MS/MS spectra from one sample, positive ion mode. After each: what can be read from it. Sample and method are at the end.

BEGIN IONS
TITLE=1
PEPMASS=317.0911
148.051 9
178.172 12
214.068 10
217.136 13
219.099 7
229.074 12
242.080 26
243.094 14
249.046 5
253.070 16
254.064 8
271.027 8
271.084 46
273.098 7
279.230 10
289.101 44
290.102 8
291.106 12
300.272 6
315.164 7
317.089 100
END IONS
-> Ion formula C19H13N2O3+; adduct and structure open. This scan alone may not settle the call. Elutes at 5.0 min.

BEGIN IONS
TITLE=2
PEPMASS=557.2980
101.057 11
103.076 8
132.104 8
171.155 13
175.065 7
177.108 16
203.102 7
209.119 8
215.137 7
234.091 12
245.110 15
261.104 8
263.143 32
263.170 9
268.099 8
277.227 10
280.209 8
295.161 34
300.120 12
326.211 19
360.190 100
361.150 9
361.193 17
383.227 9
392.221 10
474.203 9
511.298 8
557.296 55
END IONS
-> Tentative composition C29H41N4O7+. This scan alone may not settle the call. Elutes at 4.5 min.
Peak formulas, by exact mass: 103.076 C5H11O2+ | 203.102 C8H15N2O4+ | 209.119 C12H17O3+ | 215.137 C10H19N2O3+ | 234.091 C16H12NO+ | 261.104 C17H13N2O+ | 263.143 C19H19O+ | 263.170 C10H23N4O4+ | 277.227 C17H29N2O+ | 295.161 C10H23N4O6+ | 326.211 C21H28NO2+ | 360.190 C19H26N3O4+ | 361.150 C17H21N4O5+ | 383.227 C18H31N4O5+ | 557.296 C29H41N4O7+ (precursor)

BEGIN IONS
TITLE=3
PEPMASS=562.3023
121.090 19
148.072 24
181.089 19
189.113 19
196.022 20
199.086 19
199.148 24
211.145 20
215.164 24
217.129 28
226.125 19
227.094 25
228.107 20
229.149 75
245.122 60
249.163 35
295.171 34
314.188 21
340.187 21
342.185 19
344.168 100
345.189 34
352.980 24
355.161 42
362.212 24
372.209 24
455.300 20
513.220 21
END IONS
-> Formula candidates: C27H48NO9S+ 0.12. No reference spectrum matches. Elutes at 4.7 min.

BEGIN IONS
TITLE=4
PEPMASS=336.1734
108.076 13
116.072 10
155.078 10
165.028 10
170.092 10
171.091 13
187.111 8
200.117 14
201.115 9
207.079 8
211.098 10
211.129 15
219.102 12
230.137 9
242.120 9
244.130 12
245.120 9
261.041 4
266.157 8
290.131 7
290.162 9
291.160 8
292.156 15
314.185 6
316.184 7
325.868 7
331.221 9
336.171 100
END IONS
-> Tentatively Dansylcadaverine, CN(C)c1cccc2c(S(=O)(=O)NCCCCCN)cccc12 (C17H25N3O2S, [M+H]+). Elutes at 4.5 min.
Peak formulas, by exact mass: 116.072 C5H10NO2+ | 170.092 C7H12N3O2+ | 171.091 C11H11N2+ | 187.111 C13H15O+ | 200.117 C12H14N3+ | 244.130 C15H18NO2+ (C2H8N2S lost) | 266.157 C15H24NOS+ (C2H2N2O lost) | 290.131 C15H20N3OS+ (C2H6O lost) | 336.171 C17H26N3O2S+ (precursor)
Possible structures for C17H25N3O2S [M+H]+ (probability): 0.56 Dansylcadaverine, CN(C)c1cccc2c(S(=O)(=O)NCCCCCN)cccc12 | 0.44 not listed

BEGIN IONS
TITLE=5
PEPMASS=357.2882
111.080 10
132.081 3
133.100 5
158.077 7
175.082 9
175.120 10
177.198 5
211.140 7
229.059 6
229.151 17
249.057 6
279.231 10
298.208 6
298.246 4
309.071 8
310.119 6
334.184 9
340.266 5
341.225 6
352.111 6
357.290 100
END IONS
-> Tentative composition C18H37N4O3+. This scan alone may not settle the call. Elutes at 4.6 min.

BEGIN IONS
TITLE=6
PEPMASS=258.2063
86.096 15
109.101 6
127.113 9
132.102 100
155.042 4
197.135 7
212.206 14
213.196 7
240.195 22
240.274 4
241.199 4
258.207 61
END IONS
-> Likely formula C14H27NO3 ([M+H]+, ion C14H28NO3+). Class: Carboxylic acids and derivatives. This scan alone may not settle the call. Elutes at 5.0 min.
Peak formulas, by exact mass: 86.096 C5H12N+ | 109.101 C8H13+ | 127.113 C8H15O+ | 132.102 C6H14NO2+ | 240.195 C14H26NO2+ (H2O lost) | 258.207 C14H28NO3+ (precursor)

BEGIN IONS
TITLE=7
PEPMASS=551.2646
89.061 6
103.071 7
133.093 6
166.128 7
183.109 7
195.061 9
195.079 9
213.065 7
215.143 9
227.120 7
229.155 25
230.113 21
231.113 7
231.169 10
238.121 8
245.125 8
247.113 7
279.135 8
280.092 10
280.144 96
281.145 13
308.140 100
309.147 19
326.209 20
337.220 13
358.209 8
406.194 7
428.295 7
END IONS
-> Likely formula C28H34N6O6 ([M+H]+, ion C28H35N6O6+). Class: Carboxylic acids and derivatives. This scan alone may not settle the call. Elutes at 4.5 min.
Peak formulas, by exact mass: 183.109 C4H15N4O4+ | 213.065 C12H9N2O2+ | 215.143 C15H19O+ | 227.120 C14H15N2O+ | 229.155 C11H21N2O3+ | 230.113 C9H16N3O4+ | 231.113 C13H15N2O2+ | 231.169 C11H23N2O3+ | 245.125 C9H17N4O4+ | 280.092 C12H14N3O5+ | 280.144 C17H18N3O+

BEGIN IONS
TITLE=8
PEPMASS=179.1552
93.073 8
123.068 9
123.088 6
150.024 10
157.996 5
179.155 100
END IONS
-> Tentative composition C11H19N2+. This scan alone may not settle the call. Elutes at 4.7 min.

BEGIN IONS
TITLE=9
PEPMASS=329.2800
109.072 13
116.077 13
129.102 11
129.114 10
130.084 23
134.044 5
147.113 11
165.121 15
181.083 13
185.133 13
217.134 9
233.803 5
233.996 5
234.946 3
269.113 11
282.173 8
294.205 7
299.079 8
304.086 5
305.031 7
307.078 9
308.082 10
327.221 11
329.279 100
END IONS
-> Tentative composition C18H37N2O3+. This scan alone may not settle the call. Elutes at 4.5 min.

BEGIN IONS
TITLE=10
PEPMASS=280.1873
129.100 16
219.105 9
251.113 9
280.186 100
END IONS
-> Ion formula C14H27NNaO3+; adduct and structure open. This ion alone may not settle the call. Elutes at 5.0 min.

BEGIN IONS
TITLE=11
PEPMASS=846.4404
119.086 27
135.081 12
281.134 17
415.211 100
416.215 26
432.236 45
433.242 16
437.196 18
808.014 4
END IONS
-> Tentative composition C48H64NO12+. This ion alone may not settle the call. Elutes at 5.2 min.
Peak formulas, by exact mass: 119.086 C9H11+ | 135.081 C9H11O+ | 281.134 C22H17+ | 415.211 C24H31O6+ | 433.242 C21H37O9+

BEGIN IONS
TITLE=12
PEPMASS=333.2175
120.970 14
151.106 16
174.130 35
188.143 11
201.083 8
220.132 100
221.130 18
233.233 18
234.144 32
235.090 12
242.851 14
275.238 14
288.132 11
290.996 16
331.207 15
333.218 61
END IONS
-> Ion formula C19H29N2O3+; adduct and structure open. This scan alone may not settle the call. Elutes at 4.9 min.

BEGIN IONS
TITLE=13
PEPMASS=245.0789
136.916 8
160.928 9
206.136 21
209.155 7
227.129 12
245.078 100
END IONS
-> Tentative composition C12H14NaO4+. This ion alone may not settle the call. Elutes at 4.7 min.

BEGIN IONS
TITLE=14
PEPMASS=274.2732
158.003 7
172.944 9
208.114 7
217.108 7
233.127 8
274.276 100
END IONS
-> Tentative composition C16H36NO2+. Elutes at 4.7 min.

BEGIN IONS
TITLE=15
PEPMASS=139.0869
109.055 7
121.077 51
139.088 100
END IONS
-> Likely formula C7H10N2O ([M+H]+, ion C7H11N2O+). This scan alone may not settle the call. Elutes at 5.0 min.
Peak formulas, by exact mass: 121.077 C7H9N2+ (H2O lost) | 139.088 C7H11N2O+ (precursor)
Possible structures for C7H10N2O [M+H]+ (probability): 0.27 2-(3-methylpyrazin-2-yl)ethanol, Cc1nccnc1CCO | 0.19 2-(6-methylpyrazin-2-yl)ethanol, Cc1cncc(CCO)n1 | 0.04 2-(5-methylpyrazin-2-yl)ethanol, Cc1cnc(CCO)cn1 | 0.03 3-(2-methyl-1H-imidazol-5-yl)prop-2-en-1-ol, Cc1ncc(C=CCO)[nH]1 | 0.47 not listed

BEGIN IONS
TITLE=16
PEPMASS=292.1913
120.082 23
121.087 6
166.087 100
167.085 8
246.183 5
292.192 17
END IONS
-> Tentatively Phe-C8:0, CCCCCCCC(=O)NC(Cc1ccccc1)C(=O)O (C17H25NO3, [M+H]+). Class: Carboxylic acids and derivatives. Elutes at 5.0 min.
Peak formulas, by exact mass: 120.082 C8H10N+ | 166.087 C9H12NO2+ | 246.183 C16H24NO+ (CH2O2 lost) | 292.192 C17H26NO3+ (precursor)
Possible structures for C17H25NO3 [M+H]+ (probability): 0.54 Phe-C8:0, CCCCCCCC(=O)NC(Cc1ccccc1)C(=O)O | 0.46 not listed

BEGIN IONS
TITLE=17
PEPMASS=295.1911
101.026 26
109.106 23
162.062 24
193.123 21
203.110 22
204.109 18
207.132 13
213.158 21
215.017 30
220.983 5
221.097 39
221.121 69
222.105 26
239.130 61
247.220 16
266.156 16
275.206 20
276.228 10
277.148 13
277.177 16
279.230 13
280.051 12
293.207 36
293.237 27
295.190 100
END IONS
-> Tentative composition C17H27O4+. This scan alone may not settle the call. Much of the strong signal is not assigned to this ion. Elutes at 5.1 min.

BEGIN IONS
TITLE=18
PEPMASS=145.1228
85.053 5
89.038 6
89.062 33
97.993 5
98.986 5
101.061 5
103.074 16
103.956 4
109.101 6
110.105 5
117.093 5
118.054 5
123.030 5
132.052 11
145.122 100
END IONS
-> Ion formula C8H17O2+; adduct and structure open. This scan alone may not settle the call. Elutes at 4.6 min.

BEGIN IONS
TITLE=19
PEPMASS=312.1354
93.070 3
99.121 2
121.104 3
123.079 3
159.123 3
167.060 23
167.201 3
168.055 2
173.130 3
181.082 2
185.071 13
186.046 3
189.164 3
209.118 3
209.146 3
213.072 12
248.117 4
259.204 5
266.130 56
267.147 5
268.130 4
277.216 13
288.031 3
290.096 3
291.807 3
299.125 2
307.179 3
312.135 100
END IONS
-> Likely formula C17H17N3O3 ([M+H]+, ion C17H18N3O3+). This scan alone may not settle the call. Elutes at 4.9 min.
Peak formulas, by exact mass: 93.070 C7H9+ | 167.060 C11H7N2+ | 168.055 C10H6N3+ | 185.071 C11H9N2O+ | 248.117 C16H14N3+ (CH2O2 + H2O lost) | 266.130 C16H16N3O+ (CH2O2 lost) | 312.135 C17H18N3O3+ (precursor)
Possible structures for C17H17N3O3 [M+H]+ (probability): 0.07 CC(C)C(NC(=O)c1nccc2c1[nH]c1ccccc12)C(=O)O (in silico) | 0.04 CC(C)C(NC(=O)c1cc2c(cn1)[nH]c1ccccc12)C(=O)O | 0.89 not listed

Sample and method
Sample origin: Staphylococcus warneri
MS platform: maXis
Preparation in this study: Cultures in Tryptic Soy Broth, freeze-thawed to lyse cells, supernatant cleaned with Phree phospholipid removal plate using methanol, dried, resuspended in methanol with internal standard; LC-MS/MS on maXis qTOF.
Sample metadata: material: bacterial culture supernatant extract; extract: methanol; medium: Tryptic Soy Broth; setting: healthy human skin isolate
Project: Staphylococcus healthy skin isolates
Accession: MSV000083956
